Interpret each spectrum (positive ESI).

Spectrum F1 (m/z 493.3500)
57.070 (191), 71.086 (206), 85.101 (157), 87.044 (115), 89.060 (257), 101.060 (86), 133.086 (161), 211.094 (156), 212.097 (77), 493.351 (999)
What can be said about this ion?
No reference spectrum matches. Ranked ion formulas (unconfirmed): C29H49O6+ (score 0.26, explains 89%). Low-mass fragments fit 133.086 C6H13O3+, 89.060 C4H9O2+, 87.044 C4H7O2+, 85.101 C6H13+, 71.086 C5H11+, 57.070 C4H9+. Possible markers: 133.086 (polyethylene glycol unit), 89.060 (polyethylene glycol unit). tR 297 s.

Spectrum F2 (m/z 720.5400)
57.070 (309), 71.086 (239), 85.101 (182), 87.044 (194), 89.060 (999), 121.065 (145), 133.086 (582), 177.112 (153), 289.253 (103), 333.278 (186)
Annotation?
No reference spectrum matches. No confident formula. Low-mass fragments fit 89.060 C4H9O2+, 87.044 C4H7O2+, 85.101 C6H13+, 71.086 C5H11+, 57.070 C4H9+. Possible markers: 89.060 (polyethylene glycol unit). tR 297 s.

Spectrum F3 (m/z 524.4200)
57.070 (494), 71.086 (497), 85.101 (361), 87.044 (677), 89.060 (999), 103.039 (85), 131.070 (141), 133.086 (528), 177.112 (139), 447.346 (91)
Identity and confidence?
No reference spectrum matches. No confident formula. Low-mass fragments fit 103.039 C4H7O3+, 89.060 C4H9O2+, 87.044 C4H7O2+, 85.101 C6H13+, 71.086 C5H11+, 57.070 C4H9+. Possible markers: 89.060 (polyethylene glycol unit). tR 297 s.

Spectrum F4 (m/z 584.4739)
57.070 (315, C4H9+), 71.086 (369, C5H11+), 73.065 (55, C4H9O+), 85.101 (230, C6H13+), 87.044 (55, C4H7O2+), 89.060 (999, C4H9O2+), 117.091 (55, C6H13O2+), 133.086 (597, C6H13O3+), 177.112 (183, C8H17O4+), 371.228 (65, C16H35O9+)
What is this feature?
[M+NH4]+ of C30H62O9; a weak lead is CCCCCCCCCCCCCCOCCOCCOCCOCCOCCOCCOCCOCCO or something close to it. tR 296 s.
Ranked candidates for C30H62O9 [M+NH4]+: 0.51 CCCCCCCCCCCCCCOCCOCCOCCOCCOCCOCCOCCOCCO; 0.49 not listed

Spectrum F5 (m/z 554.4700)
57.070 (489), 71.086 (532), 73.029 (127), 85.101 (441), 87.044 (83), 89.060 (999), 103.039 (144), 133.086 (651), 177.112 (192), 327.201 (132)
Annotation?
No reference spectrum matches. No confident formula. Low-mass fragments fit 103.039 C4H7O3+, 89.060 C4H9O2+, 87.044 C4H7O2+, 85.101 C6H13+, 73.029 C3H5O2+, 71.086 C5H11+, 57.070 C4H9+. Possible markers: 89.060 (polyethylene glycol unit). tR 296 s.

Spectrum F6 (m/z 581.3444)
57.070 (394, C4H9+), 71.086 (356, C5H11+), 83.086 (290, C6H11+), 97.101 (675, C7H13+), 125.096 (751, C8H13O+), 153.091 (348, C9H13O2+), 189.112 (532, C9H17O4+), 227.128 (618, C12H19O4+), 483.368 (999, C28H51O6+ loss of H3PO4), 484.371 (335)
Best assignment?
Probably PA 25:1;O2, C28H53O10P, as [M+H]+. tR 299 s.

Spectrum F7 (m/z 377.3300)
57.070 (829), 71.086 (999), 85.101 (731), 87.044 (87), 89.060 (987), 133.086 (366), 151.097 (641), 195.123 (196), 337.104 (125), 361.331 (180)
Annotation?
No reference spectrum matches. No confident formula. Low-mass fragments fit 89.060 C4H9O2+, 87.044 C4H7O2+, 85.101 C6H13+, 71.086 C5H11+, 57.070 C4H9+. Possible markers: 89.060 (polyethylene glycol unit). tR 299 s.

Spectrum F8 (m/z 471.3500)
69.070 (153, C5H9+), 95.086 (210, C7H11+), 97.065 (151, C6H9O+), 125.060 (162, C7H9O2+), 149.060 (139, C9H9O2+), 245.154 (270, C16H21O2+), 383.331 (200, C27H43O+ loss of C3H4O3), 425.341 (145, C29H45O2+ loss of CH2O2), 453.336 (999, C30H45O3+ loss of H2O), 454.340 (369)
Identity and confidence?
Ion formula probably C30H47O4+. This scan alone may not settle the call. tR 298 s.

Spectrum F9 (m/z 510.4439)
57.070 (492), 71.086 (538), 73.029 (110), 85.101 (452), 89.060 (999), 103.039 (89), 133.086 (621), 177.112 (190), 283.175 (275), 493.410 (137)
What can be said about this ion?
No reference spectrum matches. No confident formula. Low-mass fragments fit 103.039 C4H7O3+, 89.060 C4H9O2+, 85.101 C6H13+, 73.029 C3H5O2+, 71.086 C5H11+, 57.070 C4H9+. Possible markers: 89.060 (polyethylene glycol unit). tR 299 s.

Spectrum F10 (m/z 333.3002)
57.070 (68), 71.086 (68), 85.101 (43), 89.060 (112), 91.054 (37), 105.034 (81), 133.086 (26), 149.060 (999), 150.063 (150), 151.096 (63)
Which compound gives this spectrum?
Ion C19H41O4+, likely [M+H]+ of C19H40O4; structure open. tR 298 s.

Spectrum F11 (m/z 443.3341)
57.070 (73, C4H9+), 69.070 (58, C5H9+), 71.086 (70, C5H11+), 81.070 (104, C6H9+), 95.086 (84, C7H11+), 173.096 (77), 191.107 (68), 407.331 (99), 425.343 (79), 443.336 (999, precursor)
Which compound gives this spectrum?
Ion formula probably C23H48NaO6+. This ion alone may not settle the call. tR 296 s.

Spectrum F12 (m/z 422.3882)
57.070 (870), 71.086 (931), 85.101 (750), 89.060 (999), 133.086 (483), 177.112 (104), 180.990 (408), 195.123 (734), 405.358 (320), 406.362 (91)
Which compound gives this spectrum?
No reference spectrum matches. No confident formula. Low-mass fragments fit 89.060 C4H9O2+, 85.101 C6H13+, 71.086 C5H11+, 57.070 C4H9+. Possible markers: 89.060 (polyethylene glycol unit). tR 300 s.

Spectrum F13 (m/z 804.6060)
57.070 (243, C4H9+), 71.086 (258, C5H11+), 73.065 (98, C4H9O+), 85.101 (158, C6H13+), 87.044 (127, C4H7O2+), 89.060 (999, C4H9O2+), 97.101 (47, C7H13+), 117.091 (88, C6H13O2+), 133.086 (478, C6H13O3+), 177.112 (133, C8H17O4+)
Which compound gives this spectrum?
[M+NH4]+ of C40H82O14; a weak lead is CCCCCCCCCCCCCCOCCOCCOCCOCCOCCOCCOCCOCCOCCOCCOCCOCCOCCO or something close to it. Likely class: Organooxygen compounds. tR 299 s.
Ranked candidates for C40H82O14 [M+NH4]+: 0.52 CCCCCCCCCCCCCCOCCOCCOCCOCCOCCOCCOCCOCCOCCOCCOCCOCCOCCO; 0.48 not listed

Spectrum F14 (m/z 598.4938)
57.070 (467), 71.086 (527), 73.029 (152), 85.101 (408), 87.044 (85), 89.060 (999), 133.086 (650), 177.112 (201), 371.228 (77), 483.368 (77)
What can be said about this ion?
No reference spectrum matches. No confident formula. Low-mass fragments fit 89.060 C4H9O2+, 87.044 C4H7O2+, 85.101 C6H13+, 73.029 C3H5O2+, 71.086 C5H11+, 57.070 C4H9+. Possible markers: 89.060 (polyethylene glycol unit). tR 297 s.

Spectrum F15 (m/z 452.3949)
57.070 (304, C4H9+), 71.086 (328, C5H11+), 85.101 (235, C6H13+), 89.060 (999), 133.086 (619), 151.097 (49, C6H15O4+), 177.112 (108), 239.149 (353, C10H23O6+), 435.368 (155, C24H51O6+ loss of NH3), 436.371 (47)
What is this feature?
[M+NH4]+ of C24H50O6; a weak lead is CCCCCCCCCCCCCCOCCOCCOCCOCCOCCO or something close to it. tR 300 s.
Ranked candidates for C24H50O6 [M+NH4]+: 0.55 CCCCCCCCCCCCCCOCCOCCOCCOCCOCCO; 0.45 not listed

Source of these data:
Sample origin: Homo sapiens
Acquired on: Q Exactive
Study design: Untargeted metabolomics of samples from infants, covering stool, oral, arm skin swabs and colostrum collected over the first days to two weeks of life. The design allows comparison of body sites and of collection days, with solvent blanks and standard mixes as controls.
Time: day 4
Extract: ethanol-water (9:1)
Material: arm skin swab
Method: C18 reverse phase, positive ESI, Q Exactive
